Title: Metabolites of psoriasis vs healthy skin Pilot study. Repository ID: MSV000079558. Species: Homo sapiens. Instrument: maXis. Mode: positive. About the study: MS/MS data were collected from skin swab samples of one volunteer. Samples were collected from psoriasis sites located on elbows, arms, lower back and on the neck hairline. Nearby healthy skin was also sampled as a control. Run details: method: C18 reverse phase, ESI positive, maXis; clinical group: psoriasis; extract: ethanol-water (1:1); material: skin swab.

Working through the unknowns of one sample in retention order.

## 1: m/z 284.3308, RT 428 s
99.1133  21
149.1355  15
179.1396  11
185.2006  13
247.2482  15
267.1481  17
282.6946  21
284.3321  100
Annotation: Tentative composition C19H42N+. A better scan would help confirm this.

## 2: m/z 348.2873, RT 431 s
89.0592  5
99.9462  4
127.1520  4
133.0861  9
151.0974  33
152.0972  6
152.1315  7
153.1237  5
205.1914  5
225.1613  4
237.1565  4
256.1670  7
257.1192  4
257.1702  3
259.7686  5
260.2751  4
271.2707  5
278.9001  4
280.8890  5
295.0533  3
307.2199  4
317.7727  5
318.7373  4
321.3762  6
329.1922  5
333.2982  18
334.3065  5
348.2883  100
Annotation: Tentative composition C20H39NNaO2+. Another ion of the same compound would help confirm this.

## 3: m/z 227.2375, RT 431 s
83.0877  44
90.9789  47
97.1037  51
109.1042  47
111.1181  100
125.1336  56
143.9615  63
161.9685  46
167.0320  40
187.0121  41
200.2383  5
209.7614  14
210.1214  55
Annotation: Tentative composition C15H31O+. Much of the strong signal is not assigned to this ion.

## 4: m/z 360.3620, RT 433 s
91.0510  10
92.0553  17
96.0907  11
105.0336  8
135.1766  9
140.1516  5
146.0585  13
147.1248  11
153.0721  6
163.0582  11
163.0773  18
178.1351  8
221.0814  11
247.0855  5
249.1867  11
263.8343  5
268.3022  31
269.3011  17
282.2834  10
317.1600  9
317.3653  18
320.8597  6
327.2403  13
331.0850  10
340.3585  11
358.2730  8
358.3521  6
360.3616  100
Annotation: Tentative composition C25H46N+. Much of the strong signal is not assigned to this ion.

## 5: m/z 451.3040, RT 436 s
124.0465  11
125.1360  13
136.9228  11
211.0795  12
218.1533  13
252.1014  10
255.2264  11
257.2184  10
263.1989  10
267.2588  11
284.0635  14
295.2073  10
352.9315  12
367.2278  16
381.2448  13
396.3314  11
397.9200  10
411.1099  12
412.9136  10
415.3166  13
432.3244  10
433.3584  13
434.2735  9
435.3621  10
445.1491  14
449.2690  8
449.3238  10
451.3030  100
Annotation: Tentative composition C24H44NaO6+. Another ion of the same compound would help confirm this. Much of the strong signal is not assigned to this ion.

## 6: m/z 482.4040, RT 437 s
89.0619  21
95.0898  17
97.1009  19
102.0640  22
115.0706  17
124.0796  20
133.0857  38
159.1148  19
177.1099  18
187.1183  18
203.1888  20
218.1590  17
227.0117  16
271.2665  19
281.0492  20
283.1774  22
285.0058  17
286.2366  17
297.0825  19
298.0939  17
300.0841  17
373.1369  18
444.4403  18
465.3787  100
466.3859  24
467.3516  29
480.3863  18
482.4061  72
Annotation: Low-mass fragments fit 133.0857 C6H13O3+, 97.1009 C7H13+. Often a marker: 133.0857 (polyethylene glycol unit); isomers are possible. No formula scored well. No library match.

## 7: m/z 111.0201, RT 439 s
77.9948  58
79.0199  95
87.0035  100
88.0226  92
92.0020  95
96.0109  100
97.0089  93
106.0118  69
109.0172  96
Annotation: Tentative composition C2H8O3P+. A better scan would help confirm this. Much of the strong signal is not assigned to this ion.

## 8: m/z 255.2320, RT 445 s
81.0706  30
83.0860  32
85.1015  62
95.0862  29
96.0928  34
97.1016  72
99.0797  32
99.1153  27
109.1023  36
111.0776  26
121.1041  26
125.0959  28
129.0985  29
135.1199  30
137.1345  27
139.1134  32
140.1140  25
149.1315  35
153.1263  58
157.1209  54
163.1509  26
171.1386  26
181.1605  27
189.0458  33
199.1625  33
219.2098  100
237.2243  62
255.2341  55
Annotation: Neutral losses: 2 H2O to 219.2098. Candidate ion formulas, none certain: C16H31O2+ (38% of fragment height). If C16H31O2+: peaks explained: 219.2098 C16H27+, 171.1386 C10H19O2+, 125.0959 C8H13O+, 99.0797 C6H11O+, 97.1016 C7H13+, 95.0862 C7H11+, 85.1015 C6H13+, 83.0860 C6H11+, 81.0706 C6H9+. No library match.

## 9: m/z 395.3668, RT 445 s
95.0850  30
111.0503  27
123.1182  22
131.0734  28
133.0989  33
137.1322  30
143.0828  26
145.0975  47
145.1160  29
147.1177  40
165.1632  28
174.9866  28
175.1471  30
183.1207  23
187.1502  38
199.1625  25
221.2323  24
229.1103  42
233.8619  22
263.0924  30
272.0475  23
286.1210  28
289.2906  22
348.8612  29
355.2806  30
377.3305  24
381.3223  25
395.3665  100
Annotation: Tentative composition C29H47+. A better scan would help confirm this. Much of the strong signal is not assigned to this ion.

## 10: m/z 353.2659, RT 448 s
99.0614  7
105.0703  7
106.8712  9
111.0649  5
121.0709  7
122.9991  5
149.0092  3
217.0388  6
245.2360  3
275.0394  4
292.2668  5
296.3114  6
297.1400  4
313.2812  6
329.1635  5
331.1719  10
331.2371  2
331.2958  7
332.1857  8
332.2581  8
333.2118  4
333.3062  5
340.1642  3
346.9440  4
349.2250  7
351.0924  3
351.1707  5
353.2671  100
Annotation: The ion is C19H38NaO4+. Another ion of the same compound would help confirm this.

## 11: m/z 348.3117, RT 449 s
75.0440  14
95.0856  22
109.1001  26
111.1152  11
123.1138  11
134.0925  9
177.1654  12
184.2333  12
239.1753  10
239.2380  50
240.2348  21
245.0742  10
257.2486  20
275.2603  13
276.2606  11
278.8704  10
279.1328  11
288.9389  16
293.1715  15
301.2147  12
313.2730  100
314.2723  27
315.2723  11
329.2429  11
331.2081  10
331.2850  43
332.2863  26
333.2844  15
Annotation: A weak lead: MG 16:0, C19H38O4, [M+NH4]+.

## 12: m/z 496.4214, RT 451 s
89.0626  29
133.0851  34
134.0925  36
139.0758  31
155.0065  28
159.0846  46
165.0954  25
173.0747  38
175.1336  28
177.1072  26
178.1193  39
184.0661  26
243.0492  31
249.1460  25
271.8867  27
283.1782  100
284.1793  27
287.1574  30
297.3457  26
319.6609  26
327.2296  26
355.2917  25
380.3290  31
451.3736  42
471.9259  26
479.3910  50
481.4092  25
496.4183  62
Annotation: Ion C26H58NO7+, likely [M+NH4]+ of C26H54O7; structure open. Much of the strong signal is not assigned to this ion.

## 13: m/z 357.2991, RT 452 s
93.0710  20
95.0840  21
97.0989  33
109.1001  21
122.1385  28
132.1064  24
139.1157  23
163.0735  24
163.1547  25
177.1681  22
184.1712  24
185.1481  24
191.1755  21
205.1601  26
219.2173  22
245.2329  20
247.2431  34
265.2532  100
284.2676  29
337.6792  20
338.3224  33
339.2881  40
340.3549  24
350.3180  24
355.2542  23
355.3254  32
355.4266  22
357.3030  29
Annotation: Tentative composition C21H41O4+. Much of the strong signal is not assigned to this ion.

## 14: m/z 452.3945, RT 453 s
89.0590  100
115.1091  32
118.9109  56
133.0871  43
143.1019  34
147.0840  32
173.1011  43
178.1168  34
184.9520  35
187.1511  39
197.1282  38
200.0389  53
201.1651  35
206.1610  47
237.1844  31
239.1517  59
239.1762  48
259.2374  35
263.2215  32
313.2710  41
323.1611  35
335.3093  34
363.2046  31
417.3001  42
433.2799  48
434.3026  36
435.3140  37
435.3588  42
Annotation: Tentative composition C24H54NO6+. A better scan would help confirm this. Much of the strong signal is not assigned to this ion.

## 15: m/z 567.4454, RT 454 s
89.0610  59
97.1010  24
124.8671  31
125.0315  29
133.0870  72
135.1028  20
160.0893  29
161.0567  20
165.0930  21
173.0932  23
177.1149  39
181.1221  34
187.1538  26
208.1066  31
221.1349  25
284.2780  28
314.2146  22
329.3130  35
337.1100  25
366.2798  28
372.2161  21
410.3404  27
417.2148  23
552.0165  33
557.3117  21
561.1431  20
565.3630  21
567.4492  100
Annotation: Tentative composition C30H63O9+. A better scan would help confirm this. Much of the strong signal is not assigned to this ion.

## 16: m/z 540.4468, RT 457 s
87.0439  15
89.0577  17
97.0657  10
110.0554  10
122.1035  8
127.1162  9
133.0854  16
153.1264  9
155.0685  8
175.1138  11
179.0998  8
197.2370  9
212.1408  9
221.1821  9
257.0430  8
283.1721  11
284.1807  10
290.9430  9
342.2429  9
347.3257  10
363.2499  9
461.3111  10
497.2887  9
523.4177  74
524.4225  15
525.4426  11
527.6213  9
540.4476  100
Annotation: Tentative composition C28H62NO8+. A better scan would help confirm this.

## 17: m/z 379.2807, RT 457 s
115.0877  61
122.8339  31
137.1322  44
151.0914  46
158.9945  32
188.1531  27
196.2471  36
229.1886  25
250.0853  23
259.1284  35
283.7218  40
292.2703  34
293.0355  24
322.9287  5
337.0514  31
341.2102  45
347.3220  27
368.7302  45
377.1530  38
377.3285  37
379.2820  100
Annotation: Tentative composition C21H40NaO4+. Another ion of the same compound would help confirm this. Much of the strong signal is not assigned to this ion.

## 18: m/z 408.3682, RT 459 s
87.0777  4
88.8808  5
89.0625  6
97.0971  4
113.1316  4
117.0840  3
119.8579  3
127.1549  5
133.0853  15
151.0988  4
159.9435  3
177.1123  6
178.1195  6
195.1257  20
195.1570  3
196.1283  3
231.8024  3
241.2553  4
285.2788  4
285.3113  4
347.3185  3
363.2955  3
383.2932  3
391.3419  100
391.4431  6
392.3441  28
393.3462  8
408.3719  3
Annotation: Tentative composition C22H50NO5+. A better scan would help confirm this.
Assigned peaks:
408.3719 precursor
391.3419 C22H47O5+ (NH3 lost)
113.1316 C8H17+
Ranked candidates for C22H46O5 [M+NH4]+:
2-[2-[2-(2-tetradecoxyethoxy)ethoxy]ethoxy]ethanol, CCCCCCCCCCCCCCOCCOCCOCCOCCO, p=0.24
none of these, p=0.76

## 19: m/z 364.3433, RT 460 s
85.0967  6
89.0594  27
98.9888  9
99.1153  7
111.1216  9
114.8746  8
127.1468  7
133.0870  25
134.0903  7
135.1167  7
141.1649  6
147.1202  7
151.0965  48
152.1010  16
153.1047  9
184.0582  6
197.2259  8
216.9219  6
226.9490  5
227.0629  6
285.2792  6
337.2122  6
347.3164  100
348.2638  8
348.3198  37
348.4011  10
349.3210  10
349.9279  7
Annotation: Tentative composition C20H46NO4+. A better scan would help confirm this.
Assigned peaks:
347.3164 C20H43O4+ (NH3 lost)
285.2792 C18H37O2+ (C2H9NO2 lost)
197.2259 C14H29+
151.0965 C6H15O4+
135.1167 C10H15+
Ranked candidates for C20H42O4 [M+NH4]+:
2-[2-(2-tetradecoxyethoxy)ethoxy]ethanol, CCCCCCCCCCCCCCOCCOCCOCCO, p=0.23
2-[2-(2-tetradecan-2-yloxyethoxy)ethoxy]ethanol, CCCCCCCCCCCCC(C)OCCOCCOCCO, p=0.04
none of these, p=0.73
